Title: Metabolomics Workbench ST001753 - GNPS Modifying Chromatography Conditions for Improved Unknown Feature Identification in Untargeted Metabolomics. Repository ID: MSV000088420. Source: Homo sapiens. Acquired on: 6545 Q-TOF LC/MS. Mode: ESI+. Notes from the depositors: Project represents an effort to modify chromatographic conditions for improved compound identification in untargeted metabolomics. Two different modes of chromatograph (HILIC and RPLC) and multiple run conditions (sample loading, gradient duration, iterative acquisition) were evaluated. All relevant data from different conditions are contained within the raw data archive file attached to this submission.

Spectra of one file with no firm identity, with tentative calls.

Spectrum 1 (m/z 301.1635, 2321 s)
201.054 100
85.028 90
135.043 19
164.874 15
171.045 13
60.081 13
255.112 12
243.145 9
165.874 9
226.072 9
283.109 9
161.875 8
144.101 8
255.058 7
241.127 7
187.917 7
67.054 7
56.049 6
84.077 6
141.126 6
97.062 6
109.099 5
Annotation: Low-mass fragments fit 85.028 C4H5O2+, 67.054 C5H7+, 60.081 C3H10N+, 56.049 C3H6N+. Commonly read as 85.028 (the acylcarnitine marker), though other structures fit. Formula candidates: C16H21N4O2+ (score 0.32, explains 60%).

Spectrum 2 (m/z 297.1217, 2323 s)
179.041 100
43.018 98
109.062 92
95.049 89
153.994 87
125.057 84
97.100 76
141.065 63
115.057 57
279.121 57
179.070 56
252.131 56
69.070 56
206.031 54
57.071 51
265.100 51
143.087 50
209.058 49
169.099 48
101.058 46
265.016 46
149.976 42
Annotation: Low-mass fragments fit 97.100 C7H13+, 69.070 C5H9+, 57.071 C4H9+, 43.018 C2H3O+.

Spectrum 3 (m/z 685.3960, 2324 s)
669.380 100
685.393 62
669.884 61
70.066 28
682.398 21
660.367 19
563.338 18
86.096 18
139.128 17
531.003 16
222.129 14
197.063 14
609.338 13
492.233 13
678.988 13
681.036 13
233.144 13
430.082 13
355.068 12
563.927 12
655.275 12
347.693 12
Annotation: Low-mass fragments fit 86.096 C5H12N+. Commonly read as 86.096 (leucine or isoleucine immonium), though other structures fit.

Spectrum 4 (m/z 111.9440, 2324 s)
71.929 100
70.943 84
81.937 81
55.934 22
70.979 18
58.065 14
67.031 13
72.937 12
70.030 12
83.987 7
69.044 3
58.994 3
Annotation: Likely inorganic or metal-containing ion.

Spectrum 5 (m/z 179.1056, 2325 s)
43.018 100 C2H3O+
95.085 49 C7H11+ (loss of C4H4O2)
57.934 46
91.053 44 C7H7+ (loss of C4H8O2)
121.063 43
128.911 29
137.071 21
57.032 21 C3H5O+
105.072 20
110.060 19
41.039 15 C3H5+
132.970 14
122.071 11
131.017 11
119.081 7
83.084 6 C6H11+ (loss of C5H4O2)
152.905 5
151.035 4
132.904 3
57.958 2
Annotation: Best ion formula, uncertain: C11H15O2+.

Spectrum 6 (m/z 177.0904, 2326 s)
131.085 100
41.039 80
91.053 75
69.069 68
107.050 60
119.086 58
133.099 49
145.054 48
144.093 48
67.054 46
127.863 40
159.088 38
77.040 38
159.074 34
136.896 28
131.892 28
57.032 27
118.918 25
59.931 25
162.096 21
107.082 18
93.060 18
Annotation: Composition C11H13O2+; not identified further.

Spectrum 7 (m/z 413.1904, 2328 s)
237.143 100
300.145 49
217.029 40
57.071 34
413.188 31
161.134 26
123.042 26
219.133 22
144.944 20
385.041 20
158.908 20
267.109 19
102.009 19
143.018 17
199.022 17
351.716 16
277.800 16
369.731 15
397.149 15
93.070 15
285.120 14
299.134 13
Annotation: Low-mass fragments fit 93.070 C7H9+.

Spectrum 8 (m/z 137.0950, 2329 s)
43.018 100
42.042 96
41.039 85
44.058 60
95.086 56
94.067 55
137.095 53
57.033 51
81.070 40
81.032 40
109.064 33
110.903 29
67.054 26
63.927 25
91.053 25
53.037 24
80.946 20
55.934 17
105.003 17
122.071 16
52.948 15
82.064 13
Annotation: Best ion formula, uncertain: C9H13O+. The call may need more than this one scan.

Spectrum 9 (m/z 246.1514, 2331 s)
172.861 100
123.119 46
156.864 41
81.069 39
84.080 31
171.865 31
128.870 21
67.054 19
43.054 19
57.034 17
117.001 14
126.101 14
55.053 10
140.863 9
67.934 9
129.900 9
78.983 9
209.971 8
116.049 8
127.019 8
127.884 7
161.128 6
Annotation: Low-mass fragments fit 84.080 C5H10N+, 67.054 C5H7+, 57.034 C3H5O+, 55.053 C4H7+, 43.054 C3H7+. Commonly read as 84.080 (lysine or pipecolate immonium), though other structures fit.

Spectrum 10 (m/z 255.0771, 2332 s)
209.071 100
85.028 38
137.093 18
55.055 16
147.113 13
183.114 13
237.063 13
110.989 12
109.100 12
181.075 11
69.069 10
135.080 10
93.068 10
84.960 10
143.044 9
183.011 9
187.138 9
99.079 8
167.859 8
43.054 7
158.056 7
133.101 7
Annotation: Low-mass fragments fit 133.101 C10H13+, 109.100 C8H13+, 85.028 C4H5O2+, 69.069 C5H9+, 55.055 C4H7+, 43.054 C3H7+. Formula candidates: C9H16N2NaO3S+ (score 0.11, explains 71%).

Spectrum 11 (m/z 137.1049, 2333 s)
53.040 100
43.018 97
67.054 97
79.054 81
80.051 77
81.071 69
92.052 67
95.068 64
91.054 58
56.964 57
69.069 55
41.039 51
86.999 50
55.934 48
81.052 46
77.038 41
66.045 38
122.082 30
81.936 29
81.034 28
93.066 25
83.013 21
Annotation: Low-mass fragments fit 122.082 C4H12NO3+, 77.038 C6H5+, 41.039 C3H5+.

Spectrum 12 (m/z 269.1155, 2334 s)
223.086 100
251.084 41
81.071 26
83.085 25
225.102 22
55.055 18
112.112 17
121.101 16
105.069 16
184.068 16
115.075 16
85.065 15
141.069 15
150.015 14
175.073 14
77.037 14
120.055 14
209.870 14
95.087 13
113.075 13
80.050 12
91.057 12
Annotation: Low-mass fragments fit 141.069 C11H9+, 121.101 C9H13+, 120.055 C6H6N3+, 112.112 C7H14N+, 105.069 C8H9+, 85.065 C5H9O+, 83.085 C6H11+, 80.050 C5H6N+.

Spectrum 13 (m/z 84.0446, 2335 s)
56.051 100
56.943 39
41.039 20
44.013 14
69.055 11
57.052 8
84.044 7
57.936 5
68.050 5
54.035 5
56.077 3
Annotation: Best ion formula, uncertain: C4H6NO+. The call may need more than this one scan.

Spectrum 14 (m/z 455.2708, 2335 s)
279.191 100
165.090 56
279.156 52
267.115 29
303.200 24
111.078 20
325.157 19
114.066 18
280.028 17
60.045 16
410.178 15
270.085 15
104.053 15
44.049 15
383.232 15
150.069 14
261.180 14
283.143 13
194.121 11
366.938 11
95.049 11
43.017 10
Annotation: Low-mass fragments fit 114.066 C4H8N3O+, 60.045 C2H6NO+, 44.049 C2H6N+, 43.017 C2H3O+.

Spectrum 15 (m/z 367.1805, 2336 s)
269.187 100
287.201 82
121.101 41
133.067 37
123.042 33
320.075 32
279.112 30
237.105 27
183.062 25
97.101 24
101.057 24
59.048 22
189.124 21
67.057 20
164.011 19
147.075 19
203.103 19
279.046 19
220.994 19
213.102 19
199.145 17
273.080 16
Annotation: Low-mass fragments fit 147.075 C5H11N2O3+, 121.101 C9H13+, 97.101 C7H13+, 59.048 C3H7O+.

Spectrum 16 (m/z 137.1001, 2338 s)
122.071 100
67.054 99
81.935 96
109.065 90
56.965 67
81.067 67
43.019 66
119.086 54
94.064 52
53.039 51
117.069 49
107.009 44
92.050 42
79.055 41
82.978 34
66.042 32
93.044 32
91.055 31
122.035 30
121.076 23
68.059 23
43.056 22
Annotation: Unassigned.

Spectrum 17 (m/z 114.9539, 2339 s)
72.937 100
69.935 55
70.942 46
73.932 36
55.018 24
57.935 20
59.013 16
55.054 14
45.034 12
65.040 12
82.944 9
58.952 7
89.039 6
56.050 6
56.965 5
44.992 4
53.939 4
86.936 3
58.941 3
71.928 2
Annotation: Likely inorganic or metal-containing ion.

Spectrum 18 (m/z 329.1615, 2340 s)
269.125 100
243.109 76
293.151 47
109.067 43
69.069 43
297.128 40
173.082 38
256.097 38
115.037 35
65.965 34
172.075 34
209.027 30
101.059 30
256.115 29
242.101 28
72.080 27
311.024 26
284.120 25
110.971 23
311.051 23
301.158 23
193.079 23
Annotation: Low-mass fragments fit 72.080 C4H10N+.

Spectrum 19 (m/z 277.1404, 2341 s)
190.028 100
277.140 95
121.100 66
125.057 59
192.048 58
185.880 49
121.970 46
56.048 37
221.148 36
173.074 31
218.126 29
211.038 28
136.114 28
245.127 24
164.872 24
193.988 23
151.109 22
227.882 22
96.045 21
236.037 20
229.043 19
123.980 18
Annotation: Low-mass fragments fit 96.045 C5H6NO+.

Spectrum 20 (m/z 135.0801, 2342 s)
107.048 100 C7H7O+ (loss of C2H4)
91.055 39 C7H7+ (loss of C2H4O)
55.055 23 C4H7+ (loss of C5H4O)
79.053 16
107.008 15
53.038 14 C4H5+ (loss of C5H6O)
43.019 14
77.039 14 C6H5+ (loss of C3H6O)
107.083 13
67.054 13 C5H7+ (loss of C4H4O)
73.952 12
135.079 11 precursor
65.039 11 C5H5+ (loss of C4H6O)
57.033 10 C3H5O+ (loss of C6H6)
119.047 8
81.070 8 C6H9+ (loss of C3H2O)
90.930 7
46.989 7
74.961 6
51.940 5
111.010 5
118.066 4
Annotation: C9H11O+; most likely C9H10O as [M+H]+. No structure assigned.
Structure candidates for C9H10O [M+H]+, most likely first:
  4-Ethylbenzaldehyde, CCc1ccc(C=O)cc1, p=0.11
  Chromane, c1ccc2c(c1)CCCO2, p=0.04
  something else, p=0.85

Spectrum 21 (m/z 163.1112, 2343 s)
107.049 100 C7H7O+ (loss of C4H8)
105.033 56 C7H5O+ (loss of C4H10)
79.056 23
77.039 18 C6H5+ (loss of C5H10O)
55.018 17 C3H3O+
61.928 16
93.070 15 C7H9+ (loss of C4H6O)
121.099 14
163.109 13
91.053 12 C7H7+ (loss of C4H8O)
131.087 11
93.019 10
103.054 9 C8H7+ (loss of C3H8O)
43.017 9 C2H3O+
102.953 8
119.082 7
41.039 6 C3H5+
121.083 6
53.939 6
114.996 6
117.067 6
78.042 5
Annotation: C11H15O+; most likely C11H14O as [M+H]+. No structure assigned.

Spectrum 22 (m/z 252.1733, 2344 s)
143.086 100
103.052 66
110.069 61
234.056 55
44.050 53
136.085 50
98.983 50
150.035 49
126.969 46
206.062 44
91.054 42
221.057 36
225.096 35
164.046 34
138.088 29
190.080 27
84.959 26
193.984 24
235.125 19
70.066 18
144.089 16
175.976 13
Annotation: Low-mass fragments fit 143.086 C11H11+, 91.054 C7H7+, 44.050 C2H6N+. Commonly read as 91.054 (benzyl or tropylium), though other structures fit.
